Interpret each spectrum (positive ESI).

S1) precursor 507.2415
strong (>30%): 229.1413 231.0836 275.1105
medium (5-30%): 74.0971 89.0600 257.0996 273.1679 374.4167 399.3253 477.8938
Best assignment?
Likely formula C21H40O12 ([M+Na]+, ion C21H40NaO12+). This ion alone may not settle the call. Confidence 0.79. Retention time: 5.7 min.
Peak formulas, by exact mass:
  275.1105 C10H20NaO7+
  273.1679 C12H26NaO5+
  257.0996 C10H18NaO6+
  231.0836 C8H16NaO6+
  229.1413 C10H22NaO4+
  89.0600 C4H9O2+

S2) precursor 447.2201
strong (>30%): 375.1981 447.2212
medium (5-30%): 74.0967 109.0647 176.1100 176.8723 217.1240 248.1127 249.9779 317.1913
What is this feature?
Ion formula C19H36NaO10+; adduct and structure open. This ion alone may not settle the call. Retention time: 5.4 min.

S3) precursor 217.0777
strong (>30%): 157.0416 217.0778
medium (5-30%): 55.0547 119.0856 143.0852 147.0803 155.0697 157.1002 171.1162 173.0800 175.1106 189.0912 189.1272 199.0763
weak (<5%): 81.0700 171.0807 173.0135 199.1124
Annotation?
No formula scored well. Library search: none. Retention time: 5.3 min.

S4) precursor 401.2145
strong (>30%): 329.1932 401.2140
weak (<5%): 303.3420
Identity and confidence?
Likely formula C18H34O8 ([M+Na]+, ion C18H34NaO8+). This ion alone may not settle the call. Confidence 0.86. Retention time: 5.9 min.
Peak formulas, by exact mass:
  401.2140 precursor
  329.1932 C15H30NaO6+

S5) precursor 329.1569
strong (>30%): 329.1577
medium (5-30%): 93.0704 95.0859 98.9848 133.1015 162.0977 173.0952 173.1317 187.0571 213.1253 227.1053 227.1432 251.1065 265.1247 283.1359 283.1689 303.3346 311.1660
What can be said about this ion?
Likely formula C14H26O7 ([M+Na]+, ion C14H26NaO7+). This ion alone may not settle the call. Confidence 0.80. Retention time: 5.7 min.
Peak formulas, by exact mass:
  329.1577 precursor
  187.0571 C6H12NaO5+
  173.1317 C13H17+
  133.1015 C10H13+
  95.0859 C7H11+
  93.0704 C7H9+

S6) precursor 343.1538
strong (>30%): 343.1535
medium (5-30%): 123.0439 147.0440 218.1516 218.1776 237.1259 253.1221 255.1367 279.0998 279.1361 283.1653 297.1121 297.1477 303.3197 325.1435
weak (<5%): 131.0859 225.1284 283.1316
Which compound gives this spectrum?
Ion formula C20H23O5+; adduct and structure open. Retention time: 5.3 min.

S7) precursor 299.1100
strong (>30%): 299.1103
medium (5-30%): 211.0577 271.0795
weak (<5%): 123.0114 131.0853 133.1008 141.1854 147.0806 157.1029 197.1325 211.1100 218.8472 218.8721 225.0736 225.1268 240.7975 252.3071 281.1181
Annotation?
[M+Na]+ of C12H20O7; a weak lead is Triethyl citrate, CCOC(=O)CC(O)(CC(=O)OCC)C(=O)OCC or something close to it. Class: Carboxylic acids and derivatives. Confidence 0.60. Retention time: 6.0 min.
Candidates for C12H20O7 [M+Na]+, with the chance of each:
  Triethyl citrate, CCOC(=O)CC(O)(CC(=O)OCC)C(=O)OCC (0.39)
  something else (0.61)
Peak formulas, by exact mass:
  299.1103 precursor
  271.0795 C10H16NaO7+
  225.0736 C9H14NaO5+
  211.0577 C8H12NaO5+
  147.0806 C10H11O+
  133.1008 C10H13+
  131.0853 C10H11+

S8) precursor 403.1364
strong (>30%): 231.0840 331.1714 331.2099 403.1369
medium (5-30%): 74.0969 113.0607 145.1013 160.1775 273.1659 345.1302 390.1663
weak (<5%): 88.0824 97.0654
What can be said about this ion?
Tentative composition C19H24NaO8+. This ion alone may not settle the call. Retention time: 5.5 min.

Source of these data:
Source given for the study: environmental samples
Instrument: Q Exactive HF
Preparation in this study: Solid phase extraction of river water on C18, HLB or PPL cartridges; analysis by LC-MS/MS on a Q Exactive HF.
Material: river water dissolved organic matter
Extract: HLB solid phase extraction
Project: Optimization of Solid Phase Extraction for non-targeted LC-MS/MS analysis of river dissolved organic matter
